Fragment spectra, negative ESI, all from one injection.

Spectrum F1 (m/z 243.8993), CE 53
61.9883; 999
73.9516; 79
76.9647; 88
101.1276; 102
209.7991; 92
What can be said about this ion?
Reads as inorganic or metal-containing ion. A better scan would help confirm this. Retention time: 22.2 min.

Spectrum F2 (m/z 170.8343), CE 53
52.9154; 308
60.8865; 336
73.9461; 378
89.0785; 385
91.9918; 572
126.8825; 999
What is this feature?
Reads as inorganic or metal-containing ion. The spectrum may be mixed. Retention time: 22.5 min.

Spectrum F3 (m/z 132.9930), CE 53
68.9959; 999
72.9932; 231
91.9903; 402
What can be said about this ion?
Tentative composition C7HO3-. The spectrum may be mixed. Retention time: 22.7 min.

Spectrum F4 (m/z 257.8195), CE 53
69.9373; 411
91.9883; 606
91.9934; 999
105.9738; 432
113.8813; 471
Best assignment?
Reads as inorganic or metal-containing ion. A better scan would help confirm this. Retention time: 23.1 min.

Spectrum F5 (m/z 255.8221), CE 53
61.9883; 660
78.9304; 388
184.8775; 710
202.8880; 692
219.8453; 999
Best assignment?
Reads as inorganic or metal-containing ion. Retention time: 23.2 min.

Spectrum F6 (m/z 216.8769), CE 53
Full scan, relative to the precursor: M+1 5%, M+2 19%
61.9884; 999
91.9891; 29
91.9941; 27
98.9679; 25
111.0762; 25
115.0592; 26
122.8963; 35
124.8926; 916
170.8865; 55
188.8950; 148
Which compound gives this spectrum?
Reads as inorganic or metal-containing ion. Retention time: 24.2 min.

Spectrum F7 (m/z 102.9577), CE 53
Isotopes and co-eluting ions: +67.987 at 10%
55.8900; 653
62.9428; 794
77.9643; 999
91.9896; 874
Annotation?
Reads as inorganic or metal-containing ion. Retention time: 24.2 min.

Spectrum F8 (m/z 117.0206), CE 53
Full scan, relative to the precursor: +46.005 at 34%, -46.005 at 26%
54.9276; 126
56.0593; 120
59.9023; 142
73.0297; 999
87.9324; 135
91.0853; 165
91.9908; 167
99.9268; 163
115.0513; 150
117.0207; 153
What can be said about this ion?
Precursor loses CO2 to 73.0297. Fragments with one fitting formula: 73.0297 C3H5O2-. Retention time: 24.3 min.

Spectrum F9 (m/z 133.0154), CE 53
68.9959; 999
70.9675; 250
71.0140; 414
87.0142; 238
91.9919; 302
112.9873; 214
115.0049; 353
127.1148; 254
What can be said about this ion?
Precursor loses H2O to 115.0049. Fragments with one fitting formula: 71.0140 C3H3O2-. The spectrum may be mixed. Retention time: 24.7 min.

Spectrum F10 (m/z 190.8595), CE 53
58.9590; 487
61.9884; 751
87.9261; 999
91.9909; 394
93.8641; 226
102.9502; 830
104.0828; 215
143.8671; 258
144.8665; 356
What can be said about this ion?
Reads as inorganic or metal-containing ion. The spectrum may be mixed. Retention time: 25.3 min.

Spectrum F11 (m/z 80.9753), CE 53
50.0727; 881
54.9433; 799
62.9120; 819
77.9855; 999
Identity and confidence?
Reads as inorganic or metal-containing ion. Retention time: 25.4 min.

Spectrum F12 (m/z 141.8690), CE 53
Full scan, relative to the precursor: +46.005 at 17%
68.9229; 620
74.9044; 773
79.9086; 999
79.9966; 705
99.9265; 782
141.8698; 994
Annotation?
Reads as inorganic or metal-containing ion. Retention time: 26.5 min.

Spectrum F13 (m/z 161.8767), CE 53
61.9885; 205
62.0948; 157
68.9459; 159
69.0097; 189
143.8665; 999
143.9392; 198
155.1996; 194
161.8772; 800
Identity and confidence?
Precursor loses H2O to 143.8665. Retention time: 26.7 min.

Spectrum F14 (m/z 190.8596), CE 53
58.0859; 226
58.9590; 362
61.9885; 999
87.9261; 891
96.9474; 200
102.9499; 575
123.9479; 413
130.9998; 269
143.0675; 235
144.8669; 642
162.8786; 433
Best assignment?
Reads as inorganic or metal-containing ion. The spectrum may be mixed. Retention time: 26.8 min.

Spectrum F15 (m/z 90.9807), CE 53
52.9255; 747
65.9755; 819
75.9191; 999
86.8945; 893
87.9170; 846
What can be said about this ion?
Reads as inorganic or metal-containing ion. The spectrum may be mixed. Retention time: 27.1 min.

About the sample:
Organism: Mus musculus
Instrument: Thermo Q Exactive Orbitrap
Study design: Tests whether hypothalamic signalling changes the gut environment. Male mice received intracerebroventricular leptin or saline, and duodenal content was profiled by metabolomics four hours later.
Sample: time: 4 h after injection; material: duodenum intestinal content; treatment: intracerebroventricular leptin; dose: 3 µg per mouse; treatment group: Leptin
Study: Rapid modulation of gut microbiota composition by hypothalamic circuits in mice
